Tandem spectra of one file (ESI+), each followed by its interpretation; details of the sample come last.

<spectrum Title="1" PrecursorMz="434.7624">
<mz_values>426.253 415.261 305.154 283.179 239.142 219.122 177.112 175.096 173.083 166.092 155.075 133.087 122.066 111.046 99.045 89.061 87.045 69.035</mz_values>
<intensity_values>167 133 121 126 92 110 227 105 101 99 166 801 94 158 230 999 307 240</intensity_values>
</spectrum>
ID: Small ions: 111.046 C6H7O2+, 89.061 C4H9O2+, 87.045 C4H7O2+, 69.035 C4H5O+. Possible markers: 89.061 (polyethylene glycol unit). Eluted at 169 s.

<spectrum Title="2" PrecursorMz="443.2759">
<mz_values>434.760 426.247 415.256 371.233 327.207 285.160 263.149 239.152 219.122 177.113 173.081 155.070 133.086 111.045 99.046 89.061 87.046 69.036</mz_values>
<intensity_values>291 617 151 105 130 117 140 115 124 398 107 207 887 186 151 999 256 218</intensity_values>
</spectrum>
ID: Small ions: 99.046 C5H7O2+, 89.061 C4H9O2+, 87.046 C4H7O2+. Possible markers: 89.061 (polyethylene glycol unit). Candidate ion formulas, none certain: C22H39N2O7+, score 0.29. Eluted at 169 s.

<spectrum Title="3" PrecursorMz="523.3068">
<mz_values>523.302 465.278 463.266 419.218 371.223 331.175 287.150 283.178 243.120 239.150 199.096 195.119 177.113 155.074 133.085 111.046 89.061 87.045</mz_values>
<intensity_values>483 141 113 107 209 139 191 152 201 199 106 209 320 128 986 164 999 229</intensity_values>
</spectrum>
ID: Small ions: 89.061 C4H9O2+, 87.045 C4H7O2+. Possible markers: 89.061 (polyethylene glycol unit). Eluted at 169 s.

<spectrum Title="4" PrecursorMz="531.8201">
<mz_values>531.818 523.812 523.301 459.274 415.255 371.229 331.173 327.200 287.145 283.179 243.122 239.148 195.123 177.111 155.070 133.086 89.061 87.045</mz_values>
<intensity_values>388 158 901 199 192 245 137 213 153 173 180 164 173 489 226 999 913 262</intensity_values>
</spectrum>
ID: Small ions: 89.061 C4H9O2+, 87.045 C4H7O2+. Possible markers: 89.061 (polyethylene glycol unit). Eluted at 169 s.

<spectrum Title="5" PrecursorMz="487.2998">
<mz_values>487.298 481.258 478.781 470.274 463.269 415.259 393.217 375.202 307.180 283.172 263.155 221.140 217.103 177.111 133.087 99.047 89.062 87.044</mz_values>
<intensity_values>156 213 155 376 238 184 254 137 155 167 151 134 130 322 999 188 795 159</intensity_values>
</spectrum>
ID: Losses from the precursor: NH3 to 470.274. Small ions: 87.044 C4H7O2+. Eluted at 170 s.

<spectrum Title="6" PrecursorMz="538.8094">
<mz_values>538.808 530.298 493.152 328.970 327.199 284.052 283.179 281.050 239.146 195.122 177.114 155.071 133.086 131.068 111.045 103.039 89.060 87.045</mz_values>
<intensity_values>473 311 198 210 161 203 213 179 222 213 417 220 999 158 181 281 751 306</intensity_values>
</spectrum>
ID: Small ions: 103.039 C4H7O3+, 89.060 C4H9O2+, 87.045 C4H7O2+. Possible markers: 89.060 (polyethylene glycol unit). Eluted at 170 s.

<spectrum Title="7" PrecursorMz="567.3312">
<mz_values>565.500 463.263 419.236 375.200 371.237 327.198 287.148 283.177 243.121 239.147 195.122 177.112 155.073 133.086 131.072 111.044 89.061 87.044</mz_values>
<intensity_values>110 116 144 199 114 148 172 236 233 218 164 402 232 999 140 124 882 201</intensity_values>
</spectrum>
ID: Small ions: 89.061 C4H9O2+, 87.044 C4H7O2+. Possible markers: 89.061 (polyethylene glycol unit). Eluted at 170 s.

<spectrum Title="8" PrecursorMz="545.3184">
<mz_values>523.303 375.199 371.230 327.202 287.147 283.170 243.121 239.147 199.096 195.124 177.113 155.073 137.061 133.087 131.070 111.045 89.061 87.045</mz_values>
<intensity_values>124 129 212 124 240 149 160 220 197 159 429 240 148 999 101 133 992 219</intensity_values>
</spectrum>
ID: Small ions: 89.061 C4H9O2+, 87.045 C4H7O2+. Possible markers: 89.061 (polyethylene glycol unit). Eluted at 171 s.

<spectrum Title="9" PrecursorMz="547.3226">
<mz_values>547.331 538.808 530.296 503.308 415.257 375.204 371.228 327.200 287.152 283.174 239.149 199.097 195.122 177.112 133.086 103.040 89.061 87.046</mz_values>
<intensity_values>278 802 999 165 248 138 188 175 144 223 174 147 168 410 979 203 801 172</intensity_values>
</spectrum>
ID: Tentative composition C32H43N4O4+. This spectrum alone may not be enough to confirm it. Eluted at 171 s.
Peak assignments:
  87.046 = C4H7O2+
  103.040 = C4H7O3+
  199.097 = C10H15O4+
  287.152 = C15H19N4O2+
  375.204 = C19H27N4O4+
  503.308 = C30H39N4O3+ loss of C2H4O
  547.331 = precursor

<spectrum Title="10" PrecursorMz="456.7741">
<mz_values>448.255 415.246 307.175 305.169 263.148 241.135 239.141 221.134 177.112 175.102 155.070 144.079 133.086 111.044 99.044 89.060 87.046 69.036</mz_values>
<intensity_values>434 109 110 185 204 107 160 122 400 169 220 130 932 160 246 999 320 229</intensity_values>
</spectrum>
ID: Small ions: 89.060 C4H9O2+, 87.046 C4H7O2+. Possible markers: 89.060 (polyethylene glycol unit). Eluted at 172 s.

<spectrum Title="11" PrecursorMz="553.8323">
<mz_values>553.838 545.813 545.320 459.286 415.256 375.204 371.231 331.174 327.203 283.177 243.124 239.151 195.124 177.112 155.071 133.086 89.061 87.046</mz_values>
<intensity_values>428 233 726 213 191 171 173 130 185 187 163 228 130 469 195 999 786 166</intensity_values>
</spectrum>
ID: Small ions: 89.061 C4H9O2+, 87.046 C4H7O2+. Possible markers: 89.061 (polyethylene glycol unit). Eluted at 172 s.

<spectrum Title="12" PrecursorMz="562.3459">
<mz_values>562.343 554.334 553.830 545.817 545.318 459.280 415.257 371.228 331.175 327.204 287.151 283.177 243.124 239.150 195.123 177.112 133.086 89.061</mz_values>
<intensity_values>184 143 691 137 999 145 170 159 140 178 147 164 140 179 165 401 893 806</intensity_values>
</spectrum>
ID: Small ions: 89.061 C4H9O2+. Possible markers: 89.061 (polyethylene glycol unit). Candidate ion formulas, none certain: C28H49N3NaO7+, score 0.22; C24H52NO13+, score 0.11. Eluted at 172 s.

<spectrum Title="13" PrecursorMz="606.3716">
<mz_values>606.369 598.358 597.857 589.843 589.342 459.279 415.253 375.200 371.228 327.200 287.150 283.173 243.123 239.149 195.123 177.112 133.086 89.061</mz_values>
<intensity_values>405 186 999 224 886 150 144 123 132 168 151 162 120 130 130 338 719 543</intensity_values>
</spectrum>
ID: Small ions: 89.061 C4H9O2+. Possible markers: 89.061 (polyethylene glycol unit). Eluted at 173 s.

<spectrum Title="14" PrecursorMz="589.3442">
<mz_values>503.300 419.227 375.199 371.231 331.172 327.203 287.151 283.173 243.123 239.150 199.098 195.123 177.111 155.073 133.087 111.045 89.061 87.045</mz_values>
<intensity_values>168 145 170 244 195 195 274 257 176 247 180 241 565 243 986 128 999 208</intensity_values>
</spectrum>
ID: Small ions: 89.061 C4H9O2+, 87.045 C4H7O2+. Possible markers: 89.061 (polyethylene glycol unit). Eluted at 173 s.

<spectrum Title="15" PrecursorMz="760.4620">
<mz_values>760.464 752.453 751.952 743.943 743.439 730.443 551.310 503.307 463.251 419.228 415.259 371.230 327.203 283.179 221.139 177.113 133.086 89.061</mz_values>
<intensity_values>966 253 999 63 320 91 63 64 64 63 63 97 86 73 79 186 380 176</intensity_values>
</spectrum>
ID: Losses from the precursor: NH3 to 743.439. Small ions: 89.061 C4H9O2+. Possible markers: 89.061 (polyethylene glycol unit). Eluted at 174 s.

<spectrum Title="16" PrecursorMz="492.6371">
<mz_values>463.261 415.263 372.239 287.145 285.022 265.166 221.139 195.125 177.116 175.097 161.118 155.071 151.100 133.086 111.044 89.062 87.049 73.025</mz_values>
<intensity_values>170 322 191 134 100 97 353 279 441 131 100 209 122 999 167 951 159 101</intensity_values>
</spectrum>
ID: Small ions: 89.062 C4H9O2+. Possible markers: 89.062 (polyethylene glycol unit). Eluted at 174 s.

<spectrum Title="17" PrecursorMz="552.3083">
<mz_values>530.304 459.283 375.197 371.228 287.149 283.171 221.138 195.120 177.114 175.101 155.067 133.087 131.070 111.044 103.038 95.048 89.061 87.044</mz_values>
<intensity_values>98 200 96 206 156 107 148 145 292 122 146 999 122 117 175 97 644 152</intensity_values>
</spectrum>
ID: Small ions: 103.038 C4H7O3+, 89.061 C4H9O2+, 87.044 C4H7O2+. Possible markers: 89.061 (polyethylene glycol unit). Eluted at 174 s.

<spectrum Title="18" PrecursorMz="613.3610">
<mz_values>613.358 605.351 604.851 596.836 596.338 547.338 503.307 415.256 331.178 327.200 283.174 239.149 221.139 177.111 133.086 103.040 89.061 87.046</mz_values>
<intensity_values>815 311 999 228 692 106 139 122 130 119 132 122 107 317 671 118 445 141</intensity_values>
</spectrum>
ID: Losses from the precursor: NH3 to 596.338. Small ions: 103.040 C4H7O3+, 89.061 C4H9O2+, 87.046 C4H7O2+. Possible markers: 89.061 (polyethylene glycol unit). Eluted at 175 s.

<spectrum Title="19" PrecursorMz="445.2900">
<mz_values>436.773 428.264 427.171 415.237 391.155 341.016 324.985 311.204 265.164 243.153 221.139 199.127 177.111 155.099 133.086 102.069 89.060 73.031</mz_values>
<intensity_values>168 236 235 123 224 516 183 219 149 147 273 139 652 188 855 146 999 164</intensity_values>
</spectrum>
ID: Losses from the precursor: NH3 to 428.264. Small ions: 89.060 C4H9O2+. Possible markers: 89.060 (polyethylene glycol unit). Eluted at 175 s.

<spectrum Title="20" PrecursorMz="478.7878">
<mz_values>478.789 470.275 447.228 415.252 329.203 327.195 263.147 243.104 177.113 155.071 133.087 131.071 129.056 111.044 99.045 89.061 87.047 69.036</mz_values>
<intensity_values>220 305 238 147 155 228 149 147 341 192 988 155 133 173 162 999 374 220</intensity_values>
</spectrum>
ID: Small ions: 89.061 C4H9O2+. Possible markers: 89.061 (polyethylene glycol unit). Eluted at 175 s.

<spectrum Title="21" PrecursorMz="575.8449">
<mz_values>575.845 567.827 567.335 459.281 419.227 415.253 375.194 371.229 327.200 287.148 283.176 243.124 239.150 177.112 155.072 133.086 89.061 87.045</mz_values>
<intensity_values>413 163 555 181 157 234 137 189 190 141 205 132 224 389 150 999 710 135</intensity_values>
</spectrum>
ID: Small ions: 89.061 C4H9O2+, 87.045 C4H7O2+. Possible markers: 89.061 (polyethylene glycol unit). Eluted at 176 s.

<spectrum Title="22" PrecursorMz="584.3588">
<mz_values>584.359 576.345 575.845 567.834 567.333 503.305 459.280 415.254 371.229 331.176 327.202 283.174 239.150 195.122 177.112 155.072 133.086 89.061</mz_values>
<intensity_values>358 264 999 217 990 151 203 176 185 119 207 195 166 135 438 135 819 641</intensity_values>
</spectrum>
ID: Losses from the precursor: NH3 to 567.333. Small ions: 89.061 C4H9O2+. Possible markers: 89.061 (polyethylene glycol unit). Eluted at 176 s.

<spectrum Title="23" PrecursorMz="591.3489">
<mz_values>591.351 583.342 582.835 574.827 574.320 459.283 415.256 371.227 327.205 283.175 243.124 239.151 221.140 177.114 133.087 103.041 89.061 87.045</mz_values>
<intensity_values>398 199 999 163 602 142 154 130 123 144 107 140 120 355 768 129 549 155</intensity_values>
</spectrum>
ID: Small ions: 89.061 C4H9O2+, 87.045 C4H7O2+. Possible markers: 89.061 (polyethylene glycol unit). Eluted at 176 s.

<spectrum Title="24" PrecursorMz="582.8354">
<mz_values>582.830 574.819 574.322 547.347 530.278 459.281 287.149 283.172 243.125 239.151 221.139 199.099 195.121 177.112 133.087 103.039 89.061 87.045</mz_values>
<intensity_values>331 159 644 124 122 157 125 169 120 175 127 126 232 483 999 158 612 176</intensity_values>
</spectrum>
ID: Small ions: 103.039 C4H7O3+, 89.061 C4H9O2+, 87.045 C4H7O2+. Possible markers: 89.061 (polyethylene glycol unit). Eluted at 176 s.

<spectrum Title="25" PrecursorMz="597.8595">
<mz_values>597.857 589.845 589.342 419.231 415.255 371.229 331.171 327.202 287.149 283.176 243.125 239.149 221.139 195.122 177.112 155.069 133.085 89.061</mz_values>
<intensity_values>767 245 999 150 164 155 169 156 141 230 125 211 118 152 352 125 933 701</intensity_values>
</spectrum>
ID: Small ions: 89.061 C4H9O2+. Possible markers: 89.061 (polyethylene glycol unit). Eluted at 177 s.

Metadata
Source: Homo sapiens
Mass spectrometer: Q-Tof Premier
Study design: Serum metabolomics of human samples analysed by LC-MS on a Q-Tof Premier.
Sample: method: Q-Tof Premier; material: serum
Dataset: serum metabolomics
